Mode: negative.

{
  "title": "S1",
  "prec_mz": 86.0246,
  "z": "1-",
  "peakList": [[86.0246, 100, "C3H4NO2- (precursor)"], [57.9929, 6, "CNO2-"], [58.0293, 3, "C2H4NO-"]]
}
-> Ion formula probably C3H4NO2-. Estimated probability 0.73. Elutes at 1427 s.

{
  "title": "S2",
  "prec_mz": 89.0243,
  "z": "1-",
  "peakList": [[89.0243, 100, "C3H5O3- (precursor)"], [59.0133, 34, "C2H3O2-"], [60.9926, 14, "CHO3-"], [71.0135, 2, "C3H3O2-"], [67.9176, 2]]
}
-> C3H5O3-; most likely C3H6O3 as [M-H]-. No structure assigned. Estimated probability 0.89. Elutes at 1432 s.
Candidates for C3H6O3 [M-H]-, with the chance of each: 3-hydroxypropionic acid, O=C(O)CCO: 0.49; Dihydroxyacetone, O=C(CO)CO: 0.14; oxetane-2,2-diol, OC1(O)CCO1: 0.03; something else: 0.34

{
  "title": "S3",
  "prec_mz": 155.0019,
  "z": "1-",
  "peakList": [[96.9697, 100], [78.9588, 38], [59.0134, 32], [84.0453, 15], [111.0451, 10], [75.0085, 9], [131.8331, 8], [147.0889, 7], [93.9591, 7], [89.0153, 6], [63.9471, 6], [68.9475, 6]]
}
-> Likely inorganic or metal-containing ion. Estimated probability 0.80. Elutes at 1434 s.

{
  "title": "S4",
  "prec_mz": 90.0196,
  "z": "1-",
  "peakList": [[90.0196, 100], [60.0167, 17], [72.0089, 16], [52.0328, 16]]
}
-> C2H4NO3-; most likely C2H5NO3 as [M-H]-. No structure assigned. Elutes at 1435 s.

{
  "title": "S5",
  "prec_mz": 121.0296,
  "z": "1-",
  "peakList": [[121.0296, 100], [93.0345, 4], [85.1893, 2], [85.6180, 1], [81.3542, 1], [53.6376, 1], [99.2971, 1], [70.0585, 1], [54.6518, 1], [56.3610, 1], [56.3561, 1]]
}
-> Composition C7H5O2-; not identified further. This scan alone may not settle the call. Elutes at 1440 s.

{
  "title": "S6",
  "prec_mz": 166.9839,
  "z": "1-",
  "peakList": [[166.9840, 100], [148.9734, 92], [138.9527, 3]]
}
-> Likely inorganic or metal-containing ion. This scan alone may not settle the call. Estimated probability 0.78. Elutes at 1443 s.

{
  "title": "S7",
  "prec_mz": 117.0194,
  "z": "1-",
  "peakList": [[73.0292, 100, "C3H5O2-"], [117.0195, 27, "C4H5O4- (precursor)"], [99.0088, 10, "C4H3O3-"], [59.0133, 4], [71.0499, 2]]
}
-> [M-H]- of C4H6O4, probably Succinic acid, O=C(O)CCC(=O)O. Estimated probability 0.78. Elutes at 1447 s.
Candidates for C4H6O4 [M-H]-, with the chance of each: Succinic acid, O=C(O)CCC(=O)O: 0.78; something else: 0.22

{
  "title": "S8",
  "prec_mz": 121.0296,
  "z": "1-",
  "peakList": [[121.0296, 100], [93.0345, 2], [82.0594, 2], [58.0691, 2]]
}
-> C7H5O2-; most likely C7H6O2 as [M-H]-. No structure assigned. Elutes at 1447 s.

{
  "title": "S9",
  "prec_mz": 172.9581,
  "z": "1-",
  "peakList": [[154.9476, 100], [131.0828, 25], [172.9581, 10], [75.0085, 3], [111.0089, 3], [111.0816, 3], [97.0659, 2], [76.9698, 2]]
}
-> Likely inorganic or metal-containing ion. Estimated probability 0.80. Elutes at 1449 s.

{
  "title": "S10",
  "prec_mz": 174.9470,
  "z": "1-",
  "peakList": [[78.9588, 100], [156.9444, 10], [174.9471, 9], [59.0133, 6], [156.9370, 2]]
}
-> Likely inorganic or metal-containing ion. Estimated probability 0.80. Elutes at 1452 s.

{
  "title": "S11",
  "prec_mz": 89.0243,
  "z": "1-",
  "peakList": [[89.0243, 100, "C3H5O3- (precursor)"], [59.0133, 49, "C2H3O2-"], [60.9926, 27, "CHO3-"], [83.9122, 2]]
}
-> Ion formula probably C3H5O3-. Estimated probability 0.61. Elutes at 1455 s.

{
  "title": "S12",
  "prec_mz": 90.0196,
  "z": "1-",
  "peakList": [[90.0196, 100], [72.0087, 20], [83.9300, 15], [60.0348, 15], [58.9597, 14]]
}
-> C2H4NO3-; most likely C2H5NO3 as [M-H]-. No structure assigned. Elutes at 1463 s.

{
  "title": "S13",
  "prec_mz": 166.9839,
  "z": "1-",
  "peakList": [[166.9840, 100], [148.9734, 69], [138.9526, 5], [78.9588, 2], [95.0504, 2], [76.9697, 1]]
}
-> Reads as iron adduct ion (FeC3H11O2S-). This scan alone may not settle the call. Estimated probability 0.80. Elutes at 1468 s.

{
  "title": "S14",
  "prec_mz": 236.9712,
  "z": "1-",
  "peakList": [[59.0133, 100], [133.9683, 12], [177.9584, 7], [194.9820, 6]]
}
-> Tentative formulas, best first: C6H5O8S- 0.80. Top candidate: [M-H]- of C6H6O8S. By mass alone: 59.0133 C2H3O2-. Elutes at 1480 s.

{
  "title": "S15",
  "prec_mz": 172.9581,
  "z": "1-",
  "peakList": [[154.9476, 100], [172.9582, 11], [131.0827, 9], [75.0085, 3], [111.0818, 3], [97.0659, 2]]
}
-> Likely inorganic or metal-containing ion. Estimated probability 0.80. Elutes at 1495 s.

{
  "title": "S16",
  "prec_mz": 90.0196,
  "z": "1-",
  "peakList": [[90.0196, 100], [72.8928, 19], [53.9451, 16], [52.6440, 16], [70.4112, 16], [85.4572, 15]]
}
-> Ion formula probably C2H4NO3-. This scan alone may not settle the call. Elutes at 1495 s.

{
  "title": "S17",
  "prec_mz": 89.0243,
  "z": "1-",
  "peakList": [[89.0243, 100, "C3H5O3- (precursor)"], [59.0133, 51, "C2H3O2-"], [60.9926, 28, "CHO3-"], [57.9106, 2], [62.8851, 2], [56.8909, 2]]
}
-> Ion formula probably C3H5O3-. Estimated probability 0.54. Elutes at 1515 s.

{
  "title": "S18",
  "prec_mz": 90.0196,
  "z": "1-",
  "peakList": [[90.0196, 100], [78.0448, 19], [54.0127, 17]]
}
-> Ion formula probably C2H4NO3-. This scan alone may not settle the call. Elutes at 1525 s.

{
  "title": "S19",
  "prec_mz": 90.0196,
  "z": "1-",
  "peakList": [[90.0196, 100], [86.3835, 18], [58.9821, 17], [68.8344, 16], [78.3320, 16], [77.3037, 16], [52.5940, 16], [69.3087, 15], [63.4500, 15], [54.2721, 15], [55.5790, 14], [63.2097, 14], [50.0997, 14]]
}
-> Ion formula probably C2H4NO3-. This scan alone may not settle the call. Some main peaks are unassigned, so the spectrum may be mixed. Elutes at 1533 s.

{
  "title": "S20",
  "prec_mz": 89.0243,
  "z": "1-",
  "peakList": [[89.0243, 100, "C3H5O3- (precursor)"], [59.0133, 49, "C2H3O2-"], [60.9926, 29, "CHO3-"], [71.0135, 2]]
}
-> C3H5O3-; most likely C3H6O3 as [M-H]-. No structure assigned. Estimated probability 0.89. Elutes at 1537 s.
Candidates for C3H6O3 [M-H]-, with the chance of each: 3-hydroxypropionic acid, O=C(O)CCO: 0.49; Dihydroxyacetone, O=C(CO)CO: 0.14; oxetane-2,2-diol, OC1(O)CCO1: 0.03; something else: 0.34

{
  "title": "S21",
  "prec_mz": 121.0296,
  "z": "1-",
  "peakList": [[121.0296, 100, "C7H5O2- (precursor)"], [93.0344, 8, "C6H5O-"], [88.4784, 2], [119.1946, 1], [61.3237, 1], [50.0555, 1], [62.5748, 1]]
}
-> C7H5O2-; most likely C7H6O2 as [M-H]-. No structure assigned. This scan alone may not settle the call. Estimated probability 0.88. Elutes at 1546 s.
Candidates for C7H6O2 [M-H]-, with the chance of each: 2-Hydroxybenzaldehyde, O=Cc1ccccc1O: 0.30; 4-hydroxybenzaldehyde, O=Cc1ccc(O)cc1: 0.13; 3-Hydroxybenzaldehyde, O=Cc1cccc(O)c1: 0.08; something else: 0.49

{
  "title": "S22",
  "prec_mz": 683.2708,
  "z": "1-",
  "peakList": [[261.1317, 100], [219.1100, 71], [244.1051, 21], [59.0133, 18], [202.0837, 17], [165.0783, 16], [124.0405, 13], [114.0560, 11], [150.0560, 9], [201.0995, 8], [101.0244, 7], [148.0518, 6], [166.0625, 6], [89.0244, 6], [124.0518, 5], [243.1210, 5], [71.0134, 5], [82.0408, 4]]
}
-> By mass alone: 124.0405 C6H6NO2-, 114.0560 C5H8NO2-, 101.0244 C4H5O3-, 89.0244 C3H5O3-, 59.0133 C2H3O2-. Elutes at 1555 s.

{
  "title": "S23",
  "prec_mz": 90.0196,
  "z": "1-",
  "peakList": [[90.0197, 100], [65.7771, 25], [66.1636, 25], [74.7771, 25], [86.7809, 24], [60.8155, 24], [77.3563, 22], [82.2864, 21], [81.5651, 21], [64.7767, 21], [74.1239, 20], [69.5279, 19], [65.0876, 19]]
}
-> Composition C2H4NO3-; not identified further. This scan alone may not settle the call. Some main peaks are unassigned, so the spectrum may be mixed. Elutes at 1556 s.

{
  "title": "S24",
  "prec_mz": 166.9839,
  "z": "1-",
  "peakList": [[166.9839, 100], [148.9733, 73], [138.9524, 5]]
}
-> Reads as iron adduct ion (FeC3H11O2S-). This scan alone may not settle the call. Estimated probability 0.80. Elutes at 1565 s.

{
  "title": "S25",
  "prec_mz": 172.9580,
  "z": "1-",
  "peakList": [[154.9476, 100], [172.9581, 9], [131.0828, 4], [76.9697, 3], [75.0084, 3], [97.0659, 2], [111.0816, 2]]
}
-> Likely inorganic or metal-containing ion. Estimated probability 0.80. Elutes at 1578 s.

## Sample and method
Organism: Mus musculus
Instrument: Thermo Exactive Plus Orbitrap
Preparation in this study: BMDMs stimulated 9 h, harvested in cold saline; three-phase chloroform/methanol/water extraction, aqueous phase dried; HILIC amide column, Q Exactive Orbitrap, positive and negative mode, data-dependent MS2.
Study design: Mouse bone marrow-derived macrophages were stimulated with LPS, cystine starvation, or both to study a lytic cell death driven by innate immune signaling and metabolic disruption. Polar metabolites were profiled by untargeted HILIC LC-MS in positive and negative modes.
This injection: time: 9 h; method: HILIC, negative mode; treatment: medium control (no LPS, complete medium); material: bone marrow-derived macrophages; genotype: wild type
Dataset: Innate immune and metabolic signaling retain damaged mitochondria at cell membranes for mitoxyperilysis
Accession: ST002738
